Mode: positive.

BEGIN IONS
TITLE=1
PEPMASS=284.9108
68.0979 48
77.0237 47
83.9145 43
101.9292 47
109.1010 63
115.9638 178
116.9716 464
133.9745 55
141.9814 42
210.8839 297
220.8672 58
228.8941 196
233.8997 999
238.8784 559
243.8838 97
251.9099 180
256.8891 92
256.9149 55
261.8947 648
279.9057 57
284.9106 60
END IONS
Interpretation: Reads as inorganic or metal-containing ion. Estimated probability 0.80. It comes off at 9.2 min.

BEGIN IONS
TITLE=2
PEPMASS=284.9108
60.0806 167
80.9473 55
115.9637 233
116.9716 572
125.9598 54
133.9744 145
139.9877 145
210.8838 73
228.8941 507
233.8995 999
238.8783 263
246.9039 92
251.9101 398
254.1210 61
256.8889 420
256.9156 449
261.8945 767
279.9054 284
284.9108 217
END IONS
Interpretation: Reads as inorganic or metal-containing ion. Estimated probability 0.80. It comes off at 9.3 min.

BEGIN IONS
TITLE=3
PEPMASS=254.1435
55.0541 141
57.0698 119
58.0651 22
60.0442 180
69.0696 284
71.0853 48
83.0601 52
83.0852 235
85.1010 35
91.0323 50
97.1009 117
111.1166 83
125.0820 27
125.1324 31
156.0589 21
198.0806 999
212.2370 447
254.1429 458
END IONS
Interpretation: [M+H]+ of C11H19N5S, probably Irgarol, CSc1nc(NC2CC2)nc(NC(C)(C)C)n1. Likely class: Triazines. Estimated probability 0.75. It comes off at 9.2 min.
Fragment ions: 55.0541 = C4H7+ loss of C7H13N5S; 57.0698 = C4H9+ from *C(C)(C)C; 69.0696 = C5H9+ loss of C6H11N5S; 71.0853 = C5H11+ loss of C6H9N5S; 83.0601 = C4H7N2+ loss of C7H13N3S; 83.0852 = C6H11+ loss of C5H9N5S; 91.0323 = C2H7N2S+ loss of C9H13N3; 97.1009 = C7H13+ loss of C4H7N5S; 111.1166 = C8H15+ loss of C3H5N5S; 198.0806 = C7H12N5S+ from *Nc1nc(NC2CC2)nc(SC)n1; 254.1429 = precursor
Possible structures for C11H19N5S [M+H]+ (probability): Irgarol, CSc1nc(NC2CC2)nc(NC(C)(C)C)n1 0.75; none of these 0.25

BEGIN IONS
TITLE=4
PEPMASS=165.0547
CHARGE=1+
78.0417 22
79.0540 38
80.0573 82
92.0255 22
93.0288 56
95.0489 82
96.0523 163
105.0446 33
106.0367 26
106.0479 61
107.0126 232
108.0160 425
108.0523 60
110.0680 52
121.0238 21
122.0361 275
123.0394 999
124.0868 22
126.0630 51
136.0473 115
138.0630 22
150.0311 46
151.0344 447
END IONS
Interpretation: Ion formula C9H9O3+; adduct and structure open. Some main peaks are unassigned, so the spectrum may be mixed. It comes off at 9.2 min.

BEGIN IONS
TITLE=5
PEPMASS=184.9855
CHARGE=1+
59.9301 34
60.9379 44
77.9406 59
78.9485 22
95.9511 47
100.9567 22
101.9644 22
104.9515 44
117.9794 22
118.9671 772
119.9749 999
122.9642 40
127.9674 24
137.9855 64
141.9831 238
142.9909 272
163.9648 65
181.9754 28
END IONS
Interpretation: Reads as inorganic or metal-containing ion. Estimated probability 0.80. It comes off at 9.2 min.

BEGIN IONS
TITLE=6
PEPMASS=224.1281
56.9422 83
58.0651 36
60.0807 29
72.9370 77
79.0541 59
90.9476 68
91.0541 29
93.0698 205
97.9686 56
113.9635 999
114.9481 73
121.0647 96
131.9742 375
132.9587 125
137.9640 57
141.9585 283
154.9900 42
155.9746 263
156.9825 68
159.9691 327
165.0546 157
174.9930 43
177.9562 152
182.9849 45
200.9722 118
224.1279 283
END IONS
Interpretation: Best ion formula, uncertain: C12H18NO3+. A better scan would help confirm this. Some main peaks are unassigned, so the spectrum may be mixed. It comes off at 9.3 min.

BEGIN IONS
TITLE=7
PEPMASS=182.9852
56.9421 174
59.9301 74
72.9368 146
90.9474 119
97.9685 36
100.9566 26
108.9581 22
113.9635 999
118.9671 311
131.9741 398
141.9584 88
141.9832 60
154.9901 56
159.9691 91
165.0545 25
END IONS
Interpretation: Reads as inorganic or metal-containing ion. Estimated probability 0.80. It comes off at 9.3 min.

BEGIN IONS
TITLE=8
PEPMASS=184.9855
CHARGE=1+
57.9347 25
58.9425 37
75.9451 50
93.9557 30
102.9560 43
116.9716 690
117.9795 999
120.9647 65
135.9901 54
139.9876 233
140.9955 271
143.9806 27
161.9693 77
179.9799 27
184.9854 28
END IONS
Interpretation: Reads as inorganic or metal-containing ion. Estimated probability 0.80. It comes off at 9.2 min.

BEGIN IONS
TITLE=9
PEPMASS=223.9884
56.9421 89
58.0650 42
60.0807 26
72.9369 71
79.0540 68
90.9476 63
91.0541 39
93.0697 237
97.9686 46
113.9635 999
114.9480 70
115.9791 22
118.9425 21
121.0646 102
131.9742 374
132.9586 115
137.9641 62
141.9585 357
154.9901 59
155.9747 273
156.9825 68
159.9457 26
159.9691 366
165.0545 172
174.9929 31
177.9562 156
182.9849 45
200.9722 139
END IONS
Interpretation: Reads as inorganic or metal-containing ion. Estimated probability 0.80. It comes off at 9.2 min.

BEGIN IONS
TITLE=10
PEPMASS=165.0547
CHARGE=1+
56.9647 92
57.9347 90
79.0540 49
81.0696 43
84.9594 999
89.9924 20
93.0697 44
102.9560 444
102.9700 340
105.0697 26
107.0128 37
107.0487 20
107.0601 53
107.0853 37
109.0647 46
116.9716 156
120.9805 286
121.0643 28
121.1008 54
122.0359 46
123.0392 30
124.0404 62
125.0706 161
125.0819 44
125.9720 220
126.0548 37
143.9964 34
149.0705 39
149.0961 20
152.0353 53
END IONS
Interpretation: Likely calcium adduct ion: CaC3H13N2O3+. Estimated probability 0.61. It comes off at 9.3 min.

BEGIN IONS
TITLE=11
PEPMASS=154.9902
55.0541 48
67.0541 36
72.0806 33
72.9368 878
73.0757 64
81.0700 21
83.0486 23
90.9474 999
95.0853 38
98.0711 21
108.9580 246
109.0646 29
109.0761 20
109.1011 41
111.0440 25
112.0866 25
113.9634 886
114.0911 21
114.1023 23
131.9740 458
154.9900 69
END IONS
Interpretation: Reads as inorganic or metal-containing ion. Estimated probability 0.80. It comes off at 9.3 min.

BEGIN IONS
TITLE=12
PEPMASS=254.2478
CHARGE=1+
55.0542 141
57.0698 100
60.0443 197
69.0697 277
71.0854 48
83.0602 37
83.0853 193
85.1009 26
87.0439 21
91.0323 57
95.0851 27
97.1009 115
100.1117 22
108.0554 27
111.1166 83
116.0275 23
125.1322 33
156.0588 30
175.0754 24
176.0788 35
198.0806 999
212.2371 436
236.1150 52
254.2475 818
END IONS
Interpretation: Ion formula C16H32NO+; adduct and structure open. Estimated probability 0.99. It comes off at 9.3 min.
Fragment ions: 55.0542 = C4H7+ loss of C12H25NO; 57.0698 = C4H9+ loss of C12H23NO; 60.0443 = C2H6NO+ loss of C14H26; 69.0697 = C5H9+ loss of C11H23NO; 71.0854 = C5H11+ loss of C11H21NO; 83.0853 = C6H11+ loss of C10H21NO; 97.1009 = C7H13+ loss of C9H19NO; 111.1166 = C8H15+ loss of C8H17NO; 212.2371 = C14H30N+ loss of C2H2O; 254.2475 = precursor
Possible structures (probability): N-(3-hydroxytetradecan-2-yl)acetamide, CCCCCCCCCCCC(O)C(C)NC(C)=O as [M+H-H2O]+ 0.30; N-[(Z)-tetradec-9-enyl]acetamide, CCCCC=CCCCCCCCCNC(C)=O as [M+H]+ 0.09; none of these 0.61

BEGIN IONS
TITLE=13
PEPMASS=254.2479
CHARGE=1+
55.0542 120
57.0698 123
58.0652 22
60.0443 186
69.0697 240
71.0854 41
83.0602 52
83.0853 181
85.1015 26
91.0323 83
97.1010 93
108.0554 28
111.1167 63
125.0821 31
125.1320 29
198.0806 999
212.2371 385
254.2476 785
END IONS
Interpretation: Ion formula C16H32NO+; adduct and structure open. Estimated probability 0.99. It comes off at 9.2 min.
Fragment ions: 55.0542 = C4H7+ loss of C12H25NO; 57.0698 = C4H9+ loss of C12H23NO; 60.0443 = C2H6NO+ loss of C14H26; 69.0697 = C5H9+ loss of C11H23NO; 71.0854 = C5H11+ loss of C11H21NO; 83.0853 = C6H11+ loss of C10H21NO; 97.1010 = C7H13+ loss of C9H19NO; 111.1167 = C8H15+ loss of C8H17NO; 212.2371 = C14H30N+ loss of C2H2O; 254.2476 = precursor
Possible structures (probability): N-(3-hydroxytetradecan-2-yl)acetamide, CCCCCCCCCCCC(O)C(C)NC(C)=O as [M+H-H2O]+ 0.30; N-[(Z)-tetradec-9-enyl]acetamide, CCCCC=CCCCCCCCCNC(C)=O as [M+H]+ 0.09; none of these 0.61

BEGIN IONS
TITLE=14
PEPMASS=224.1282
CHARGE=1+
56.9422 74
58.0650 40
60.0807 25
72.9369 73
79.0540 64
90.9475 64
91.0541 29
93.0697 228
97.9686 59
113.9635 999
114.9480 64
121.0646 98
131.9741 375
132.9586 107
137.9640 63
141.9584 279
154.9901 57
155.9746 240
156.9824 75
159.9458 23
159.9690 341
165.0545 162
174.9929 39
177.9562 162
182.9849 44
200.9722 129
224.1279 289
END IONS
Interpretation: Best ion formula, uncertain: C12H18NO3+. A better scan would help confirm this. Some main peaks are unassigned, so the spectrum may be mixed. It comes off at 9.1 min.

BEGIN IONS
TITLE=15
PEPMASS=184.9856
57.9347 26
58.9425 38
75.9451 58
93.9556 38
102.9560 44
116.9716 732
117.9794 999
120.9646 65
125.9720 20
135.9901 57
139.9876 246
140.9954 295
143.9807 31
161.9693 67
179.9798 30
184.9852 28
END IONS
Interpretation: Reads as inorganic or metal-containing ion. Estimated probability 0.80. It comes off at 9.3 min.

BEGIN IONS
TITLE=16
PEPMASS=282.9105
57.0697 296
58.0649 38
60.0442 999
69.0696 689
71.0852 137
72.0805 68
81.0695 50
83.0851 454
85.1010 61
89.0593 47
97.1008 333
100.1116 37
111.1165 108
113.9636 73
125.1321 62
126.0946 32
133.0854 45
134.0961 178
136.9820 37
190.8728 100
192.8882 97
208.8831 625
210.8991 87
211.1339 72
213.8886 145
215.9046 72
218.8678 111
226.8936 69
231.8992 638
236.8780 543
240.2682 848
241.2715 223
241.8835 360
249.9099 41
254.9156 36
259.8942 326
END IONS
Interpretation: Small ions: 81.0695 C6H9+, 72.0805 C4H10N+, 71.0852 C5H11+, 69.0696 C5H9+, 60.0442 C2H6NO+, 57.0697 C4H9+. It comes off at 9.1 min.

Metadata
Mass spectrometer: Orbitrap Fusion Lumos
Sample metadata: run type: blank; method: positive mode, MS2, Orbitrap Fusion Lumos
Study: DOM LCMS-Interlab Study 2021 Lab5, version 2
